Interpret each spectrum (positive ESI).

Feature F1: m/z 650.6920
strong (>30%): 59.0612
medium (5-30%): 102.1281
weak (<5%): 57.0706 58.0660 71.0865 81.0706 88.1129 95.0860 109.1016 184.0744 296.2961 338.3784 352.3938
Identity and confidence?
Tentative formulas, best first: C42H88N3O+ (score 0.19, explains 95%). Small ions: 102.1281 C6H16N+, 59.0612 C2H7N2+. tR 742 s.

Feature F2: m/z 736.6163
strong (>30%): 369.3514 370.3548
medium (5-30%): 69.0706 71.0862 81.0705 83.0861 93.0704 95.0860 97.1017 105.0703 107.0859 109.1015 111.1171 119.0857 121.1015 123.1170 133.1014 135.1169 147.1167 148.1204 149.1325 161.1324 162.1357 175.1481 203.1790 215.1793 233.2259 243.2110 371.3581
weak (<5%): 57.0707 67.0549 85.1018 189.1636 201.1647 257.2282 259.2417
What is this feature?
Small ions: 161.1324 C12H17+, 149.1325 C11H17+, 147.1167 C11H15+, 135.1169 C10H15+, 133.1014 C10H13+, 123.1170 C9H15+, 121.1015 C9H13+, 119.0857 C9H11+, 111.1171 C8H15+, 109.1015 C8H13+, 107.0859 C8H11+, 105.0703 C8H9+, 97.1017 C7H13+, 95.0860 C7H11+, 93.0704 C7H9+, 83.0861 C6H11+, 81.0705 C6H9+, 71.0862 C5H11+, 69.0706 C5H9+. tR 771 s.

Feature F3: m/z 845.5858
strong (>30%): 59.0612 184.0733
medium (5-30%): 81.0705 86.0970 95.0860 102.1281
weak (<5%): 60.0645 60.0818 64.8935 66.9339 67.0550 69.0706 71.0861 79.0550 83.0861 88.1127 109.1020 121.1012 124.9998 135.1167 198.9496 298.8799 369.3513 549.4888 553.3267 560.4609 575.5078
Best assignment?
Small ions: 102.1281 C6H16N+, 95.0860 C7H11+, 86.0970 C5H12N+, 81.0705 C6H9+, 59.0612 C2H7N2+. tR 781 s.

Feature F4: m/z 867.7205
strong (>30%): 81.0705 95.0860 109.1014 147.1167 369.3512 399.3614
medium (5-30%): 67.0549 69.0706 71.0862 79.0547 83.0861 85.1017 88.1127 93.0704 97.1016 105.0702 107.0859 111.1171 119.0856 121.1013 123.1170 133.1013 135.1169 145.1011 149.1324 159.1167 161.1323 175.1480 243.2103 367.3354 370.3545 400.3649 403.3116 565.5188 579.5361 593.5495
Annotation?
Tentative composition C59H95O4+. Estimated probability 0.58. tR 816 s.
Fragment ions: 593.5495 C38H73O4+ | 579.5361 C37H71O4+ | 565.5188 C36H69O4+ | 399.3614 C28H47O+ | 369.3512 C27H45+ | 367.3354 C27H43+ | 243.2103 C18H27+ | 175.1480 C13H19+ | 161.1323 C12H17+ | 159.1167 C12H15+ | 149.1324 C11H17+ | 147.1167 C11H15+ | 145.1011 C11H13+ | 135.1169 C10H15+ | 133.1013 C10H13+ | 123.1170 C9H15+ | 121.1013 C9H13+ | 119.0856 C9H11+ | 111.1171 C8H15+ | 109.1014 C8H13+ | 107.0859 C8H11+ | 105.0702 C8H9+ | 97.1016 C7H13+ | 95.0860 C7H11+ | 93.0704 C7H9+ | 85.1017 C6H13+ | 83.0861 C6H11+ | 81.0705 C6H9+ | 79.0547 C6H7+ | 71.0862 C5H11+ | 69.0706 C5H9+ | 67.0549 C5H7+

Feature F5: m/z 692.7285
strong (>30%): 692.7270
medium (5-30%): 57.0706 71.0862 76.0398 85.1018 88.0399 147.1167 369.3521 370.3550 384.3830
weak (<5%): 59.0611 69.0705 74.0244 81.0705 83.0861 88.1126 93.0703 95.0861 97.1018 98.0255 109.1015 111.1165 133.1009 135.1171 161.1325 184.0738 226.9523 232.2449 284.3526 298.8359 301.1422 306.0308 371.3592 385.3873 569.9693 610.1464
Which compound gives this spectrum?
Tentative formulas, best first: C46H94NO2+ (score 0.80, explains 83%). Assuming C46H94NO2+: fragment formulas: 384.3830 C24H50NO2+, 161.1325 C12H17+, 147.1167 C11H15+, 135.1171 C10H15+, 133.1009 C10H13+, 111.1165 C8H15+, 109.1015 C8H13+, 97.1018 C7H13+, 95.0861 C7H11+, 93.0703 C7H9+, 85.1018 C6H13+, 83.0861 C6H11+, 81.0705 C6H9+, 71.0862 C5H11+, 69.0705 C5H9+, 57.0706 C4H9+. tR 845 s.

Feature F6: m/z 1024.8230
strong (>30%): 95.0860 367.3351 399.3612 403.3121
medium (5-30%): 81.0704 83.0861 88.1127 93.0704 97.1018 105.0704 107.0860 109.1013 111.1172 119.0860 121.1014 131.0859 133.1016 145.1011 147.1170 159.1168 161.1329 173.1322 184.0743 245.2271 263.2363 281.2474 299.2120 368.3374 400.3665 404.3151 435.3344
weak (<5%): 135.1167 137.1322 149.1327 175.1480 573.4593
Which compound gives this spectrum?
Small ions: 161.1329 C12H17+, 159.1168 C12H15+, 147.1170 C11H15+, 145.1011 C11H13+, 133.1016 C10H13+, 131.0859 C10H11+, 121.1014 C9H13+, 119.0860 C9H11+, 111.1172 C8H15+, 109.1013 C8H13+, 107.0860 C8H11+, 105.0704 C8H9+, 97.1018 C7H13+, 95.0860 C7H11+, 93.0704 C7H9+, 88.1127 C5H14N+, 83.0861 C6H11+, 81.0704 C6H9+. tR 849 s.

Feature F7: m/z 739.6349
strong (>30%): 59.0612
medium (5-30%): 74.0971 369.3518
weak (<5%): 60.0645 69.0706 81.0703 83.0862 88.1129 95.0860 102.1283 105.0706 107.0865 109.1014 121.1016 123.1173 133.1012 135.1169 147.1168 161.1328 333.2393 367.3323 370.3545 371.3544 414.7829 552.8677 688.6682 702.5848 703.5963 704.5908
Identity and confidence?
Tentative formulas, best first: C47H83N2O4+ (score 0.10, explains 90%). Small ions: 74.0971 C4H12N+, 59.0612 C2H7N2+. tR 850 s.

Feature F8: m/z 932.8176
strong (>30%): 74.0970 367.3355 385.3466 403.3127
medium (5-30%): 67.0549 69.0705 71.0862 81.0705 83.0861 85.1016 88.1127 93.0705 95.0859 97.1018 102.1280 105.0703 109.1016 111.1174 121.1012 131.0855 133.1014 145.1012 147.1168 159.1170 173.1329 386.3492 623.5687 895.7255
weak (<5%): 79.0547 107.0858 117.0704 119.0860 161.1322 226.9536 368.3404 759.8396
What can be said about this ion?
Small ions: 173.1329 C13H17+, 159.1170 C12H15+, 147.1168 C11H15+, 145.1012 C11H13+, 133.1014 C10H13+, 131.0855 C10H11+, 121.1012 C9H13+, 111.1174 C8H15+, 109.1016 C8H13+, 105.0703 C8H9+, 102.1280 C6H16N+, 97.1018 C7H13+, 95.0859 C7H11+, 93.0705 C7H9+, 88.1127 C5H14N+, 85.1016 C6H13+, 83.0861 C6H11+, 81.0705 C6H9+, 74.0970 C4H12N+, 71.0862 C5H11+, 69.0705 C5H9+, 67.0549 C5H7+. tR 859 s.

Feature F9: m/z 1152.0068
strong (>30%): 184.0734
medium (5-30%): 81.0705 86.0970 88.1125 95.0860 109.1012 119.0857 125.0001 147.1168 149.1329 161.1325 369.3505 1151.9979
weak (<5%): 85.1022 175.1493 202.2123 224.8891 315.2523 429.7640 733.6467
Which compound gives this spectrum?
Small ions: 161.1325 C12H17+, 149.1329 C11H17+, 147.1168 C11H15+, 119.0857 C9H11+, 109.1012 C8H13+, 95.0860 C7H11+, 88.1125 C5H14N+, 86.0970 C5H12N+, 81.0705 C6H9+. tR 861 s.

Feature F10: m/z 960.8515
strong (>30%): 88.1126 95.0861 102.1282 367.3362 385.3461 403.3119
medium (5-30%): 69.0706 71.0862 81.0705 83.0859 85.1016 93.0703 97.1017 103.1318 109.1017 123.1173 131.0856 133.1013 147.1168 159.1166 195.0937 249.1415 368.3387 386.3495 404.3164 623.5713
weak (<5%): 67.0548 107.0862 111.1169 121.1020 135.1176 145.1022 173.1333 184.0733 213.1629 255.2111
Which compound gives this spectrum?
Small ions: 159.1166 C12H15+, 147.1168 C11H15+, 133.1013 C10H13+, 131.0856 C10H11+, 123.1173 C9H15+, 109.1017 C8H13+, 102.1282 C6H16N+, 97.1017 C7H13+, 95.0861 C7H11+, 93.0703 C7H9+, 88.1126 C5H14N+, 85.1016 C6H13+, 83.0859 C6H11+, 81.0705 C6H9+, 71.0862 C5H11+, 69.0706 C5H9+. tR 871 s.

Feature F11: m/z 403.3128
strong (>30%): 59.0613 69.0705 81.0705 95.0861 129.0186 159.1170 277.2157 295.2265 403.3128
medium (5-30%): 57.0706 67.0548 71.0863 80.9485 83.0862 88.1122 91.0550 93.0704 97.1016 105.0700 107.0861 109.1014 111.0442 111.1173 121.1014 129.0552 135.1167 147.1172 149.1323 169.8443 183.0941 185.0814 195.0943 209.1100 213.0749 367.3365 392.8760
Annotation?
Precursor loses HCl to 367.3365. Small ions: 159.1170 C12H15+, 149.1323 C11H17+, 147.1172 C11H15+, 135.1167 C10H15+, 129.0552 C6H9O3+, 121.1014 C9H13+, 111.1173 C8H15+, 109.1014 C8H13+, 107.0861 C8H11+, 105.0700 C8H9+, 97.1016 C7H13+, 95.0861 C7H11+, 93.0704 C7H9+, 91.0550 C7H7+, 88.1122 C5H14N+, 83.0862 C6H11+, 81.0705 C6H9+, 71.0863 C5H11+, 69.0705 C5H9+, 67.0548 C5H7+, 59.0613 C2H7N2+, 57.0706 C4H9+. tR 902 s.

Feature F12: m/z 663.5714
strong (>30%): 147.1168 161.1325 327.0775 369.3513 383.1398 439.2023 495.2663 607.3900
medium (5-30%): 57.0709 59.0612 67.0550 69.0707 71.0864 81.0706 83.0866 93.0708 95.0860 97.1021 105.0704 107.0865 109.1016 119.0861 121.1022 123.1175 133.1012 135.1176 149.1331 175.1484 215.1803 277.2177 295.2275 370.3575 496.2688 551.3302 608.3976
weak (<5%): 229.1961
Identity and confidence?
Tentative composition C45H75O3+. Estimated probability 0.64. tR 918 s.
Fragment ions: 369.3513 C27H45+ | 295.2275 C18H31O3+ | 277.2177 C18H29O2+ | 229.1961 C17H25+ | 215.1803 C16H23+ | 175.1484 C13H19+ | 161.1325 C12H17+ | 149.1331 C11H17+ | 147.1168 C11H15+ | 135.1176 C10H15+ | 133.1012 C10H13+ | 123.1175 C9H15+ | 121.1022 C9H13+ | 119.0861 C9H11+ | 109.1016 C8H13+ | 107.0865 C8H11+ | 105.0704 C8H9+ | 97.1021 C7H13+ | 95.0860 C7H11+ | 93.0708 C7H9+ | 83.0866 C6H11+ | 81.0706 C6H9+ | 71.0864 C5H11+ | 69.0707 C5H9+ | 67.0550 C5H7+ | 57.0709 C4H9+

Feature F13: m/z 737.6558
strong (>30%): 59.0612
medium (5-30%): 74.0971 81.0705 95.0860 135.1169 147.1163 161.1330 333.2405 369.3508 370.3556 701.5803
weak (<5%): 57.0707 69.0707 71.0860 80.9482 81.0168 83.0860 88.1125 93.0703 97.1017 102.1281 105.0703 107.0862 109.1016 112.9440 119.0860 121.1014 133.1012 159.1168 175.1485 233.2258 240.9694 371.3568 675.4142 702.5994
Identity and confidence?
Small ions: 161.1330 C12H17+, 135.1169 C10H15+, 95.0860 C7H11+, 81.0705 C6H9+, 74.0971 C4H12N+, 59.0612 C2H7N2+. tR 966 s.

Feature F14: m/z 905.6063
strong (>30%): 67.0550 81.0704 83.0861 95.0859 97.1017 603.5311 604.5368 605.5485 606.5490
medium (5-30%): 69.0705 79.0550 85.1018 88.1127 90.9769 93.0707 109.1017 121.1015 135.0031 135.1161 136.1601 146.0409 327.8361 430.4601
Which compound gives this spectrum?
Small ions: 121.1015 C9H13+, 109.1017 C8H13+, 97.1017 C7H13+, 95.0859 C7H11+, 93.0707 C7H9+, 88.1127 C5H14N+, 85.1018 C6H13+, 83.0861 C6H11+, 81.0704 C6H9+, 79.0550 C6H7+, 69.0705 C5H9+, 67.0550 C5H7+. tR 968 s.

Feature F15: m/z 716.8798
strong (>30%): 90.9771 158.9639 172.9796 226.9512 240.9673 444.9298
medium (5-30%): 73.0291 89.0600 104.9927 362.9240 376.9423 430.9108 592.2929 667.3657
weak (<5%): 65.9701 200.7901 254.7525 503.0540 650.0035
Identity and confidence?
Probably not a sample metabolite as such: salt cluster ion, C11H12O20Na11+. Estimated probability 0.76. tR 1020 s.

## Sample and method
Organism: Homo sapiens
Sample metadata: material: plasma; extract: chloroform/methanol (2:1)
Title: Metabolic detection of malignant brain gliomas through lipidomic analysis
